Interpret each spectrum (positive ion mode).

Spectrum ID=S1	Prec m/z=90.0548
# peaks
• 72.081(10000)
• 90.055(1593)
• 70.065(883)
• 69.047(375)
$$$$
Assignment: Ion formula probably C3H8NO2+. Much of the strong signal is not assigned to this ion. RT 594 s. Energy setting: 40.

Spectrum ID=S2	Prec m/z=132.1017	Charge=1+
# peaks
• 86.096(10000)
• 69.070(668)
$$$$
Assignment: Tentatively Isoleucine, CCC(C)C(N)C(=O)O or a related isomer (C6H13NO2, [M+H]+). RT 597 s. Energy setting: 40.
Structure candidates for C6H13NO2 [M+H]+, most likely first: Isoleucine, CCC(C)C(N)C(=O)O, p=26% | Leucine, CC(C)CC(N)C(=O)O, p=9% | Norleucine, CCCCC(N)C(=O)O, p=3% | none of these, p=62%
Peak assignments: m/z 69.070 C5H9+ loss of CH5NO2 | m/z 86.096 C5H12N+ loss of CH2O2

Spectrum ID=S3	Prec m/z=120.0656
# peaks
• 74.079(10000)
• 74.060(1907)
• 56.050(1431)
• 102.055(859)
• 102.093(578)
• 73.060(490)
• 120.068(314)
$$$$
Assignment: Ion formula C4H10NO3+; adduct and structure open. Much of the strong signal is not assigned to this ion. The spectrum may be mixed. RT 601 s. Energy setting: 40.

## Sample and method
Organism: Mus musculus
MS platform: Thermo Q Exactive Orbitrap
Material: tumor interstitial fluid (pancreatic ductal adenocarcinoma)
Genotype: control (Arg1fl/fl)
Sample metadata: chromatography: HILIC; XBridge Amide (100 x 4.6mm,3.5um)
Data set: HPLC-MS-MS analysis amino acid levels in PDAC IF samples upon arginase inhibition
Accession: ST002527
